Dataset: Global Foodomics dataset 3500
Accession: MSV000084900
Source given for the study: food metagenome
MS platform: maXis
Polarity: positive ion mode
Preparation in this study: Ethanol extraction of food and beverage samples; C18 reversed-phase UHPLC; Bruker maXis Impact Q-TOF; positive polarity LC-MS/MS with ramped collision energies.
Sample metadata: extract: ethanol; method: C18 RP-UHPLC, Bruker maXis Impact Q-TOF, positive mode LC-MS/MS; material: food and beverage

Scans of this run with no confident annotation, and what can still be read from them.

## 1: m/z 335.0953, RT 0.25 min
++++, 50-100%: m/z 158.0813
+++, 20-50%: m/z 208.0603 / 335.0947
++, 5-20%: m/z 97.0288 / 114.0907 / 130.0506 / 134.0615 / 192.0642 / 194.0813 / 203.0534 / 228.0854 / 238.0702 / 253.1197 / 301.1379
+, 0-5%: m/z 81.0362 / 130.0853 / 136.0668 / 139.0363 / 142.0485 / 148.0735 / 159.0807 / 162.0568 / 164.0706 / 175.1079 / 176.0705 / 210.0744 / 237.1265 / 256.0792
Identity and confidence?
By mass alone: 130.0506 C5H8NO3+, 97.0288 C5H5O2+.

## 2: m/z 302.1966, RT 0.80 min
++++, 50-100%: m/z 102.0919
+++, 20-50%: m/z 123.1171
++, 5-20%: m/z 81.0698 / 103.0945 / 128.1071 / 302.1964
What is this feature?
Tentatively CC1(C)CC(OC(=O)CCC(=O)O)CC(C)(C)N1CCO (C15H27NO5, [M+H]+).
Possible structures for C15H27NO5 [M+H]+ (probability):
CC1(C)CC(OC(=O)CCC(=O)O)CC(C)(C)N1CCO 66%
CC1(C)CC(O)CC(C)(C)N1CCOC(=O)CCC(=O)O 5%
CCON1C(C)(C)CC(OC(=O)CCC(=O)O)CC1(C)C 4%
CC(O)N1C(C)(C)CC(OC(=O)CCC(=O)O)CC1(C)C 3%
none of these 22%

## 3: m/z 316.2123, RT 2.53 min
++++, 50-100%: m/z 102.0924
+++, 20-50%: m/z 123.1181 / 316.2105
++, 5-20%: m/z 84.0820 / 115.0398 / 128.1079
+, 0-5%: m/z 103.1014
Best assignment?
Ion formula probably C16H30NO5+. This scan alone may not settle the call.

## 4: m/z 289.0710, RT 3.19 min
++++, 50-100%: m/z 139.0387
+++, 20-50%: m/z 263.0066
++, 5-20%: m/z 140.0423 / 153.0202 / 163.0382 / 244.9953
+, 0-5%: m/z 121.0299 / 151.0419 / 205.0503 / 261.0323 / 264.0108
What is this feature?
Tentatively Dihydrokaempferol, O=C1c2c(O)cc(O)cc2OC(c2ccc(O)cc2)C1O (C15H12O6, [M+H]+). This scan alone may not settle the call.
Possible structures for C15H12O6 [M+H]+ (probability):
Dihydrokaempferol, O=C1c2c(O)cc(O)cc2OC(c2ccc(O)cc2)C1O 69%
none of these 31%

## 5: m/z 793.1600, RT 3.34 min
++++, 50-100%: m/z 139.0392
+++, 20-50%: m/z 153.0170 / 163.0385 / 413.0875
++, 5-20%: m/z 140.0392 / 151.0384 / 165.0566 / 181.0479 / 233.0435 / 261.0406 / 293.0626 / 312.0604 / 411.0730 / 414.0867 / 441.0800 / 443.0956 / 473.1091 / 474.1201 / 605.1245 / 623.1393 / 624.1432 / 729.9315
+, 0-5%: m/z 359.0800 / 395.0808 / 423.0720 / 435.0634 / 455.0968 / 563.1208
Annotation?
Likely formula C38H32O19 ([M+H]+, ion C38H33O19+).

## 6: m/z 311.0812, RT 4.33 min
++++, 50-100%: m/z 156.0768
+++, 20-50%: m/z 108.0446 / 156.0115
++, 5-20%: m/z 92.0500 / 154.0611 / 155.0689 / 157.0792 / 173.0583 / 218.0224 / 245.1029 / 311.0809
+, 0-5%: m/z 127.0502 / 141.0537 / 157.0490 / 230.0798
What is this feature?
[M+H]+ of C12H14N4O4S, probably Sulfadimethoxine, COc1cc(NS(=O)(=O)c2ccc(N)cc2)nc(OC)n1.
Possible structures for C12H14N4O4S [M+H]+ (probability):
Sulfadimethoxine, COc1cc(NS(=O)(=O)c2ccc(N)cc2)nc(OC)n1 79%
sulphamoprine, COc1cc(OC)nc(NS(=O)(=O)c2ccc(N)cc2)n1 9%
Sulfadoxine, COc1ncnc(NS(=O)(=O)c2ccc(N)cc2)c1OC 5%
none of these 7%

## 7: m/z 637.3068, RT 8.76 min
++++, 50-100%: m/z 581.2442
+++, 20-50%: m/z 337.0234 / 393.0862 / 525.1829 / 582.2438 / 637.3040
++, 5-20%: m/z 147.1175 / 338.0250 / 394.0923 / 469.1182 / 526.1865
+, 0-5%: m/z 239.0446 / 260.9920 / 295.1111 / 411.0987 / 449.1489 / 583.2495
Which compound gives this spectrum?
Losses from the precursor: C4H8 to 581.2442. Ion formula probably C33H51O8P2+.
Possible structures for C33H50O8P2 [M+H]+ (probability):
CC(C)(C)c1ccc(OP2(=O)OCC3(CO2)COP(=O)(Oc2ccc(C(C)(C)C)cc2C(C)(C)C)OC3)c(C(C)(C)C)c1 47%
none of these 53%

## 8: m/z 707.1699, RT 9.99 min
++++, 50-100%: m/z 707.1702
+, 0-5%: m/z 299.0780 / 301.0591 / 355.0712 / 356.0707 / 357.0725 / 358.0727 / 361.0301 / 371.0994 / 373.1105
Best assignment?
Reads as siloxane background ion. This scan alone may not settle the call.

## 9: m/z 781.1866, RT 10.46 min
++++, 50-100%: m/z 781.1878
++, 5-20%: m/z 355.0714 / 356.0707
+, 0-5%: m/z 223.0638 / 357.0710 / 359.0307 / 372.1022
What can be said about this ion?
Reads as siloxane background ion.

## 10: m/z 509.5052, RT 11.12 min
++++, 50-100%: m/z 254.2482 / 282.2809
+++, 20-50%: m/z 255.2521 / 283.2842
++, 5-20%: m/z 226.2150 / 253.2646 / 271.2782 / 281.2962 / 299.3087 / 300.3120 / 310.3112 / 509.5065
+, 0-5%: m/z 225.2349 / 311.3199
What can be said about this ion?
Tentatively N-[2-(tetradecanoylamino)ethyl]hexadecanamide, CCCCCCCCCCCCCCCC(=O)NCCNC(=O)CCCCCCCCCCCCC or a related isomer (C32H64N2O2, [M+H]+).
Possible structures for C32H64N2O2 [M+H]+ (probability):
N-[2-(tetradecanoylamino)ethyl]hexadecanamide, CCCCCCCCCCCCCCCC(=O)NCCNC(=O)CCCCCCCCCCCCC 50%
none of these 50%

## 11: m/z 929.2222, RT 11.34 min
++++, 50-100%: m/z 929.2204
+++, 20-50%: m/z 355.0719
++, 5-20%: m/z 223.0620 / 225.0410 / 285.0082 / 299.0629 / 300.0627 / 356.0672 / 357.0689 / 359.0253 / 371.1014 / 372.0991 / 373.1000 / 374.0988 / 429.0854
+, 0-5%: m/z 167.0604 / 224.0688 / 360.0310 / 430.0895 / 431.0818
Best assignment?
Reads as siloxane background ion.

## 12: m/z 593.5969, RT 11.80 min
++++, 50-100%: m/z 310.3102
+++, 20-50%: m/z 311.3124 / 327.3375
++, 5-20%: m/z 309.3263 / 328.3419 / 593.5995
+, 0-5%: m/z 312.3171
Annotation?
[M+H]+ of C38H76N2O2; probably CCCCCCCCCCCCCCCCCC(=O)NCCNC(=O)CCCCCCCCCCCCCCCCC or a near isomer.
Possible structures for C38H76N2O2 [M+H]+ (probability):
CCCCCCCCCCCCCCCCCC(=O)NCCNC(=O)CCCCCCCCCCCCCCCCC 75%
none of these 25%

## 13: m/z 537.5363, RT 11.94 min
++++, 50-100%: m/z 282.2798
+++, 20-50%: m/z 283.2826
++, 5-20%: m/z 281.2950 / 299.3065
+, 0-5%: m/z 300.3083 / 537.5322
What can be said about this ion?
Tentatively N-[2-(hexadecanoylamino)ethyl]hexadecanamide, CCCCCCCCCCCCCCCC(=O)NCCNC(=O)CCCCCCCCCCCCCCC or a related isomer (C34H68N2O2, [M+H]+).
Possible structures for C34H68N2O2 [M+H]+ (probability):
N-[2-(hexadecanoylamino)ethyl]hexadecanamide, CCCCCCCCCCCCCCCC(=O)NCCNC(=O)CCCCCCCCCCCCCCC 68%
none of these 32%

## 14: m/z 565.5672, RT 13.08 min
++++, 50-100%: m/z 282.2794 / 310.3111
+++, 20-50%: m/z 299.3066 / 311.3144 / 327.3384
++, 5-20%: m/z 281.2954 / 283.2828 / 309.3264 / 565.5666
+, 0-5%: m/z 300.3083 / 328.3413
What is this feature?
Tentatively N-[2-(hexadecanoylamino)ethyl]octadecanamide, CCCCCCCCCCCCCCCCCC(=O)NCCNC(=O)CCCCCCCCCCCCCCC or a related isomer (C36H72N2O2, [M+H]+).
Possible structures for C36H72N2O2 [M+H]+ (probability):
N-[2-(hexadecanoylamino)ethyl]octadecanamide, CCCCCCCCCCCCCCCCCC(=O)NCCNC(=O)CCCCCCCCCCCCCCC 56%
none of these 44%

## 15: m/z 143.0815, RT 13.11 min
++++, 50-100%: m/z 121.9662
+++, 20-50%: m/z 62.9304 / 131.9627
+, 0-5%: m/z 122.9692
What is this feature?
Ion formula probably C6H11N2O2+. Some main peaks are unassigned, so the spectrum may be mixed.

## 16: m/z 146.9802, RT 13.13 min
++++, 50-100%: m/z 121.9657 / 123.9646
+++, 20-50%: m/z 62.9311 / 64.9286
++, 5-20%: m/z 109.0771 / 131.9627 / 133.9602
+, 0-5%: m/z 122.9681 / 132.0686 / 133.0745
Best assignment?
Reads as inorganic or metal-containing ion.

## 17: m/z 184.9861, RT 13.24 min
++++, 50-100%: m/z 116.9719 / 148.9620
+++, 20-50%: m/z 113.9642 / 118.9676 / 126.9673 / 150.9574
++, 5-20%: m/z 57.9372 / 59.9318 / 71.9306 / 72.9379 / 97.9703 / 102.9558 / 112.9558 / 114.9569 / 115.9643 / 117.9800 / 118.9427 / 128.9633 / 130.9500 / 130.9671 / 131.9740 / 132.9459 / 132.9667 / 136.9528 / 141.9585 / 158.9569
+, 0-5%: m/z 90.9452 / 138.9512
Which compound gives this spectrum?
Reads as inorganic or metal-containing ion.

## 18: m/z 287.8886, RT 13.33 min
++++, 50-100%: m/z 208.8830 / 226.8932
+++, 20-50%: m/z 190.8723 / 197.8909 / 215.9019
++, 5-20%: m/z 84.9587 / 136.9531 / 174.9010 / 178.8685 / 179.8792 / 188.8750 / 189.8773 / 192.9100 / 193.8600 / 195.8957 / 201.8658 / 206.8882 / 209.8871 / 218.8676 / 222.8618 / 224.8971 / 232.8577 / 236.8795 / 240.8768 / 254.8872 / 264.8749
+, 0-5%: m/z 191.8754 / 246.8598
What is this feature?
Reads as inorganic or metal-containing ion.

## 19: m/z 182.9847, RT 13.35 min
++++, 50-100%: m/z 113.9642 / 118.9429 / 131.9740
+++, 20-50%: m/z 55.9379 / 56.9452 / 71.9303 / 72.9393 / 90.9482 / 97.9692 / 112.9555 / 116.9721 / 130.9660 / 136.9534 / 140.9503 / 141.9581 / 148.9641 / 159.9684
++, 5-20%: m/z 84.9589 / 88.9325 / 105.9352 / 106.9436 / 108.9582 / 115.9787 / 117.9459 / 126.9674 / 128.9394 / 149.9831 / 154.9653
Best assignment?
Reads as inorganic or metal-containing ion.
